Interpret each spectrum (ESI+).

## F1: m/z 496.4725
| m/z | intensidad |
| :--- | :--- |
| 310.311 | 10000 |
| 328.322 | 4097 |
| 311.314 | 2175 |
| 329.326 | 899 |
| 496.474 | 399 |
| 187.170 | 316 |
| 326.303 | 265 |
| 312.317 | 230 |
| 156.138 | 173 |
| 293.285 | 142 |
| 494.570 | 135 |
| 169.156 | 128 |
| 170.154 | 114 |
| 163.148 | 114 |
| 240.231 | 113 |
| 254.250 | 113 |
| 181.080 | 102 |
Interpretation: C31H62NO3+; most likely C31H61NO3 as [M+H]+. No structure assigned. tR 433 s.
Annotated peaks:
310.311 = C20H40NO+
328.322 = C20H42NO2+
496.474 = precursor

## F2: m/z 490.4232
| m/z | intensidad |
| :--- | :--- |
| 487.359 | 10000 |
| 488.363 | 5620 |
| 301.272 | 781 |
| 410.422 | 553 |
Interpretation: Ion formula probably C29H57NNaO3+. Another ion of the same compound would help confirm this. Much of the strong signal is not assigned to this ion. tR 433 s.

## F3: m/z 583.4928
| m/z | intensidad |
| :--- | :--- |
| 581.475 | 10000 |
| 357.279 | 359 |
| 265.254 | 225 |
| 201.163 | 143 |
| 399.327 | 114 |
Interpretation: Ion formula probably C35H67O6+. Another ion of the same compound would help confirm this. tR 437 s.

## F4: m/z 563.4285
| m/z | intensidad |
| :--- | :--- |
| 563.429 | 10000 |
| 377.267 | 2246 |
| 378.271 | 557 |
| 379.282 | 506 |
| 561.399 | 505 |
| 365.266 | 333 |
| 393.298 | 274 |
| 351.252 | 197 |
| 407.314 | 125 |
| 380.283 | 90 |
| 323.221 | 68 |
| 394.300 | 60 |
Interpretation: Ion formula probably C32H60NaO6+. A better scan would help confirm this. tR 438 s.
Annotated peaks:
351.252 = C21H35O4+
365.266 = C20H38NaO4+
377.267 = C21H38NaO4+
379.282 = C21H40NaO4+
393.298 = C22H42NaO4+
407.314 = C23H44NaO4+
563.429 = precursor

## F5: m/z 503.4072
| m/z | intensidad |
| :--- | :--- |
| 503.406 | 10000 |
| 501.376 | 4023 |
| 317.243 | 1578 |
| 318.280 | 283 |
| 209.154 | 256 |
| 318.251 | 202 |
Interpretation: Ion formula probably C30H56NaO4+. A better scan would help confirm this. tR 439 s.

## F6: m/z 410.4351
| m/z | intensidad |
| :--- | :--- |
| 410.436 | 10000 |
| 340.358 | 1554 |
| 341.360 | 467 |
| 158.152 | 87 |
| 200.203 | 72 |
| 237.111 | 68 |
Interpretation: C27H56NO+; most likely C27H55NO as [M+H]+. No structure assigned. tR 442 s.
Ranked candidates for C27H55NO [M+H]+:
N-[(2R)-2-methylbutyl]docosanamide, CCCCCCCCCCCCCCCCCCCCCC(=O)NCC(C)CC: 0.14
N-pentyldocosanamide, CCCCCCCCCCCCCCCCCCCCCC(=O)NCCCCC: 0.08
CCCCCCCCCCCCCCCCCCCCCC(=O)NCCC(C)C (in silico): 0.04
something else: 0.74
Annotated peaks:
340.358 = C22H46NO+
410.436 = precursor

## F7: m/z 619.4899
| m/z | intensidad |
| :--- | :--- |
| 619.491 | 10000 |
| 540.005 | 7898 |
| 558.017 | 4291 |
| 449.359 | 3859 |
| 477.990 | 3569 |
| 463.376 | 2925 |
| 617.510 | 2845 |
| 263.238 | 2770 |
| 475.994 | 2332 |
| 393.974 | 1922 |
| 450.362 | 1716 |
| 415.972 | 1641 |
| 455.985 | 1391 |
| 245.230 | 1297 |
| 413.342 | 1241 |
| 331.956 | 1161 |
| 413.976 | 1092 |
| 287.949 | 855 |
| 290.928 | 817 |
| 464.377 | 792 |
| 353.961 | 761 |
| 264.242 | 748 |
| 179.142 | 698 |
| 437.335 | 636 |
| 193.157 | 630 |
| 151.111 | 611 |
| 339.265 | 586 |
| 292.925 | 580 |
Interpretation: Ion formula probably C36H68NaO6+. This spectrum alone may not be enough to confirm it. tR 443 s.

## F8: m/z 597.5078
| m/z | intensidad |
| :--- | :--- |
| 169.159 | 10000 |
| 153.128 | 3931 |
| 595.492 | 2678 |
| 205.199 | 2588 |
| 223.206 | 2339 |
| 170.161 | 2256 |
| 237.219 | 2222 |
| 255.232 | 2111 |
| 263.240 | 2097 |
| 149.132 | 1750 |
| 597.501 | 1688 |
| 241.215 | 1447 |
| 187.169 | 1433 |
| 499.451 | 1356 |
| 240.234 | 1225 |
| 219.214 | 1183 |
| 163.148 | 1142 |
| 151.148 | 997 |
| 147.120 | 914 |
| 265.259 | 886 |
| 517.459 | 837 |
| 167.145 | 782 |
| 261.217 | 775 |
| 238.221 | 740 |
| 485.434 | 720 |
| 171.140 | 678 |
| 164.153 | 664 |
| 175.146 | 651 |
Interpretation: Ion formula probably C36H69O6+. A better scan would help confirm this. tR 448 s.
Annotated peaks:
149.132 = C11H17+
151.148 = C11H19+
153.128 = C10H17O+
163.148 = C12H19+
169.159 = C11H21O+
187.169 = C11H23O2+
223.206 = C15H27O+
255.232 = C16H31O2+
485.434 = C33H57O2+
499.451 = C34H59O2+

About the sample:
Instrument: maXis
This injection: method: LC-MS/MS, maXis Q-ToF, positive mode; material: synthetic acyl ester mixture with fatty acid C11:0; run type: standard
Study: Synthetic mixtures of acyl esters
Keywords: acyl esters, lipid
